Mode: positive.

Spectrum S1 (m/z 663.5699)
strong (>30%): 369.3511 [C27H45+]
medium (5-30%): 277.2161 [C18H29O2+] 295.2264 [C18H31O3+] 663.5687 [C45H75O3+ precursor]
weak (<5%): 135.1170 147.1171 161.1330 243.2106
Call: Likely formula C45H74O3 ([M+H]+, ion C45H75O3+). Retention time: 9.5 min.
Chance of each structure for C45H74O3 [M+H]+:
- CCCCCc1oc(CCCCCCC(=O)OC2CCC3(C)C(=CCC4C3CCC3(C)C(C(C)CCCC(C)C)CCC43)C2)c(C)c1C 0.14
- something else 0.86

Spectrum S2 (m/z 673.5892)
strong (>30%): 369.3538 [C27H45+] 673.5930 [C47H77O2+ precursor]
medium (5-30%): 161.1328 [C12H17+] 243.2075 305.2431 613.3732
weak (<5%): 81.0746 135.1163 215.1754
Call: Likely the lipid CE 20:4 (C47H76O2, [M+H]+). A better scan would help confirm this. Retention time: 9.5 min.

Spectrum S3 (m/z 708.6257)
strong (>30%): 369.3517 [C27H45+] 673.5920 [C47H77O2+ (loss of H2O + NH3)] 708.6244 [C47H82NO3+ precursor]
medium (5-30%): 295.2281 [C18H31O3+] 367.3357 [C27H43+]
weak (<5%): 219.2131 243.2136 257.2246 305.2466 [C20H33O2+] 667.2331
Call: Tentatively CCCc1oc(CCCCCCCCCCC(=O)OC2CCC3(C)C(=CCC4C3CCC3(C)C(C(C)CCCC(C)C)CCC43)C2)c(C)c1C or a related isomer (C47H78O3, [M+NH4]+). Likely class: Steroids and steroid derivatives. Retention time: 9.5 min.

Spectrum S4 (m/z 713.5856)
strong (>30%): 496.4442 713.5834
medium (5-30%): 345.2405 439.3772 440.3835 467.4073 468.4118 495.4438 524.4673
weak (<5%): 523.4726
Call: Composition C47H78NaO3+; not identified further. Another ion of the same compound would help confirm this. Retention time: 9.5 min.

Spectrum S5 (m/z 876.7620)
strong (>30%): 577.4792 [C36H65O5+] 876.7611 [C54H102NO7+ precursor]
medium (5-30%): 184.0724 [C9H12O4+•] 575.5070 [C37H67O4+] 589.5108 591.4908 603.5212 [C35H71O7+] 621.4906 859.6610 859.7341 [C54H99O7+ (loss of NH3)]
Call: Ion formula probably C54H102NO7+. Another ion of the same compound would help confirm this. Retention time: 9.5 min.

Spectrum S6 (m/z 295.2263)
strong (>30%): 179.1441 [C12H19O+ (loss of C6H12O2)] 277.2157 [C18H29O2+ (loss of H2O)] 295.2273 [C18H31O3+ precursor]
medium (5-30%): 113.0973 135.1205 151.1108 [C10H15O+ (loss of C8H16O2)] 158.0680 161.1365 193.1238 278.1859
Call: Likely formula C18H30O3 ([M+H]+, ion C18H31O3+). Retention time: 9.5 min.

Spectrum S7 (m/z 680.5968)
strong (>30%): 369.3502 [C27H45+]
medium (5-30%): 277.2161 [C18H29O2+] 295.2267 [C18H31O3+] 495.2653 551.3245 607.3858 663.4537 663.5687 [C45H75O3+ (loss of NH3)]
weak (<5%): 243.2096 680.6016 [C45H78NO3+ precursor]
Call: Tentatively CCCc1oc(CCCCCCCCC(=O)OC2CCC3(C)C(=CCC4C3CCC3(C)C(C(C)CCCC(C)C)CCC43)C2)c(C)c1C or a related isomer (C45H74O3, [M+NH4]+). Retention time: 9.5 min.
Chance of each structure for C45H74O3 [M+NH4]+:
- CCCCCc1oc(CCCCCCC(=O)OC2CCC3(C)C(=CCC4C3CCC3(C)C(C(C)CCCC(C)C)CCC43)C2)c(C)c1C 0.14
- CCCc1oc(CCCCCCCCC(=O)OC2CCC3(C)C(=CCC4C3CCC3(C)C(C(C)CCCC(C)C)CCC43)C2)c(C)c1C 0.10
- something else 0.76

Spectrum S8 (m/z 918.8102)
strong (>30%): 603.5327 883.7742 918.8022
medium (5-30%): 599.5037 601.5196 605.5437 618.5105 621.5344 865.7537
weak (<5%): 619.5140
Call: Mass differences fit H2O + NH3 to 883.7742. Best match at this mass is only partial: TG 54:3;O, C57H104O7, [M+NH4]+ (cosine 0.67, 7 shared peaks). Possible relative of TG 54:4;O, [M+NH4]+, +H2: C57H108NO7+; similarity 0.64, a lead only. Retention time: 9.6 min.

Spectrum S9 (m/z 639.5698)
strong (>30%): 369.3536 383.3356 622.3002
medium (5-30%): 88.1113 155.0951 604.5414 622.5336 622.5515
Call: Ion formula probably C43H75O3+. Another ion of the same compound would help confirm this. Retention time: 9.6 min.

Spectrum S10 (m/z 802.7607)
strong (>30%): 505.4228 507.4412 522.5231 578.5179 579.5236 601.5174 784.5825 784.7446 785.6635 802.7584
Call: Ion formula probably C52H100NO4+. A better scan would help confirm this. Retention time: 9.6 min.

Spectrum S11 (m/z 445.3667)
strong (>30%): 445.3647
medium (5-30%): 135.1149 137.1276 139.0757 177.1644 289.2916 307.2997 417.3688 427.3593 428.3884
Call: Ion formula probably C29H49O3+. Retention time: 9.6 min.

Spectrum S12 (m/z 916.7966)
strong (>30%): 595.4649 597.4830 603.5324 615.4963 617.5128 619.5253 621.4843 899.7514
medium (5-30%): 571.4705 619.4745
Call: Likely formula C57H102O7 ([M+NH4]+, ion C57H106NO7+). Retention time: 9.7 min.

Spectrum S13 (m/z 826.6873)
strong (>30%): 603.5320 [C39H71O4+] 826.6889 [C52H92NO6+ precursor]
medium (5-30%): 525.3936 [C34H53O4+] 527.4060 808.5806 821.6511
weak (<5%): 184.0709 391.2978 [C28H39O+] 529.4349 821.6790
Call: Ion formula probably C52H92NO6+. Retention time: 9.7 min.

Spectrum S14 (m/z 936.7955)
strong (>30%): 625.5168 [C41H69O4+]
medium (5-30%): 339.2896 [C21H39O3+] 601.5173 [C39H69O4+] 615.4974 [C39H67O5+] 623.5039 [C41H67O4+] 919.7369
weak (<5%): 88.1135 575.5013 599.5047 637.4821
Call: Likely formula C60H102O6 ([M+NH4]+, ion C60H106NO6+). Retention time: 9.8 min.

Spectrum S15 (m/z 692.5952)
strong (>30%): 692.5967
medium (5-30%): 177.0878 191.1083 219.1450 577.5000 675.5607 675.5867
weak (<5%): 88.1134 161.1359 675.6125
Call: Ion formula probably C46H78NO3+. A better scan would help confirm this. Retention time: 9.9 min.

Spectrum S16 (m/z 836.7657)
strong (>30%): 577.5200 [C37H69O4+] 836.7542
medium (5-30%): 88.1133 523.4693 [C33H63O4+] 549.4927 551.5049 [C35H67O4+] 605.5483 [C39H73O4+] 819.6971
weak (<5%): 521.4536 [C33H61O4+] 563.4694
Call: Composition C52H102NO6+; not identified further. Likely class: Glycerolipids. A better scan would help confirm this. Retention time: 9.9 min.

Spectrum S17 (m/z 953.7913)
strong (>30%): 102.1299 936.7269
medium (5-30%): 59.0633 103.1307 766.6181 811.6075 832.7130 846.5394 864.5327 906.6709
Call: Ion formula probably C59H105N2O7+. Another ion of the same compound would help confirm this. Retention time: 9.9 min.

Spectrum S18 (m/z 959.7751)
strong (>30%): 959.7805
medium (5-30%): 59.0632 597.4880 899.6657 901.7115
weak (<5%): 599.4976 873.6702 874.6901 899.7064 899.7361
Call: Ion formula probably C61H103N2O6+. Another ion of the same compound would help confirm this. Retention time: 9.9 min.

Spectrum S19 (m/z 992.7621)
strong (>30%): 992.7680 [C65H102NO6+ precursor]
medium (5-30%): 597.4982 647.5001 [C43H67O4+] 671.5049 [C45H67O4+] 975.7429 [C65H99O6+ (loss of NH3)]
weak (<5%): 361.2717 [C23H37O3+] 599.5067 600.5200 [C35H70NO6+] 932.6325 975.6412
Call: Ion formula probably C65H102NO6+. Likely class: Glycerolipids. Retention time: 9.9 min.

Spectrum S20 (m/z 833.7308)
strong (>30%): 833.7316 [C51H97N2O6+ precursor]
medium (5-30%): 59.0634 519.4406 [C33H59O4+] 521.4543 545.4546 547.4704 573.4849 575.4982 [C32H67N2O6+] 601.5165
weak (<5%): 773.6196
Call: Ion formula probably C51H97N2O6+. Another ion of the same compound would help confirm this. Retention time: 9.9 min.

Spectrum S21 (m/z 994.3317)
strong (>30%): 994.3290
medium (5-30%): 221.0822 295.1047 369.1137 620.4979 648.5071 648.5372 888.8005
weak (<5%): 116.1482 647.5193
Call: Likely siloxane background ion. A better scan would help confirm this. Retention time: 10.0 min.

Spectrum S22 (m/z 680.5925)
strong (>30%): 369.3516 [C27H45+]
medium (5-30%): 295.2253 [C18H31O3+] 495.2618 607.3906 663.4550 663.5742 [C45H75O3+ (loss of NH3)] 680.5967 [C45H78NO3+ precursor]
weak (<5%): 161.1312 243.2102 551.3330
Call: Tentatively CCCc1oc(CCCCCCCCC(=O)OC2CCC3(C)C(=CCC4C3CCC3(C)C(C(C)CCCC(C)C)CCC43)C2)c(C)c1C or a related isomer (C45H74O3, [M+NH4]+). Likely class: Steroids and steroid derivatives. Retention time: 10.1 min.

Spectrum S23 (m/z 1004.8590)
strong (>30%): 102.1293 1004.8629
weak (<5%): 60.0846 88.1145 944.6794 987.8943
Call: Ion formula probably C65H114NO6+. A better scan would help confirm this. Retention time: 10.1 min.

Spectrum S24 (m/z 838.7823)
strong (>30%): 838.7751
medium (5-30%): 88.1122 495.4240 523.4840 551.5002 [C35H67O4+] 579.5339 [C37H71O4+] 761.5035 773.5156 773.5568 791.5419
Call: Composition C52H104NO6+; not identified further. Likely class: Glycerolipids. A better scan would help confirm this. Retention time: 10.1 min.

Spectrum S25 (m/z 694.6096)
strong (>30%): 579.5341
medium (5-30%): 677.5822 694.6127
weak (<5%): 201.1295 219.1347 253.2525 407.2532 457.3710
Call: Ranked ion formulas (unconfirmed): C41H80N3O5+ (score 0.11, explains 72%). Retention time: 10.2 min.

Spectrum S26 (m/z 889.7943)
strong (>30%): 889.7914 [C55H105N2O6+ precursor]
medium (5-30%): 59.0634 575.4998 [C32H67N2O6+] 577.5139 [C32H69N2O6+] 601.5150 [C34H69N2O6+] 603.5275 [C34H71N2O6+] 857.7522 [C54H99NO6+•]
weak (<5%): 265.2523 [C18H33O+] 313.2727 [C19H37O3+] 589.5057 [C37H67NO4+•]
Call: Ion formula probably C55H105N2O6+. Another ion of the same compound would help confirm this. Retention time: 10.4 min.

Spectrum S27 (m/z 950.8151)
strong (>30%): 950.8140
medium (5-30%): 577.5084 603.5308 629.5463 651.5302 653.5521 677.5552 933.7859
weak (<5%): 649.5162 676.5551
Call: Composition C61H108NO6+; not identified further. Retention time: 10.5 min.

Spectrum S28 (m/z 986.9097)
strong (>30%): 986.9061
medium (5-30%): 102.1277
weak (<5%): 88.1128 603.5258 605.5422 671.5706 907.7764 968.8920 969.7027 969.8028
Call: Ion formula probably C63H120NO6+. Retention time: 10.7 min.

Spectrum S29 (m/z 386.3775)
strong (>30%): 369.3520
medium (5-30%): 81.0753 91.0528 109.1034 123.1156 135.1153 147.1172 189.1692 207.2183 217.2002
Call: Mass differences fit NH3 to 369.3520. Ranked ion formulas (unconfirmed): C27H48N+ (score 0.56, explains 34%). Top candidate: [M+H]+ of C27H47N. Under C27H48N+: main product ions: 369.3520 C27H45+, 147.1172 C11H15+. Retention time: 10.8 min.

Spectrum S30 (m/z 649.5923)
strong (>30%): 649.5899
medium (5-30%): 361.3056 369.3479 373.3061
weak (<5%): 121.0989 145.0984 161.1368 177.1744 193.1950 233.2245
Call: Ion formula probably C45H77O2+. A better scan would help confirm this. Retention time: 10.8 min.

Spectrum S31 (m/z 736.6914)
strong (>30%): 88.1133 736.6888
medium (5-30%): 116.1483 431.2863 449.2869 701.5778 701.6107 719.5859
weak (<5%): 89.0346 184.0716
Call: Ion formula probably C50H90NO2+. A better scan would help confirm this. Retention time: 10.8 min.

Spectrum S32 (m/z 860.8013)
strong (>30%): 563.5376 [C37H71O3+] 587.5352 860.8018 [C55H106NO5+ precursor]
medium (5-30%): 561.5170 565.5527 [C37H73O3+] 575.5082 577.5193 [C37H69O4+] 589.5512 601.5151 843.7768 [C55H103O5+ (loss of NH3)]
Call: Ion formula probably C55H106NO5+. Another ion of the same compound would help confirm this. Retention time: 10.9 min.

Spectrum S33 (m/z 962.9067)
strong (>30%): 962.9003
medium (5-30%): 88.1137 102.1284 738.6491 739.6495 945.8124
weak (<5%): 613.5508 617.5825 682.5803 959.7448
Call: Ion formula probably C61H120NO6+. A better scan would help confirm this. Retention time: 10.9 min.

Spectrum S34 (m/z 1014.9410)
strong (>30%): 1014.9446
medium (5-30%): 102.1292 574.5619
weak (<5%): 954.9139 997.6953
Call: Ion formula probably C65H124NO6+. A better scan would help confirm this. Retention time: 11.0 min.

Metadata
Organism or sample type: Homo sapiens
Clinical group: control
Material: plasma
Title: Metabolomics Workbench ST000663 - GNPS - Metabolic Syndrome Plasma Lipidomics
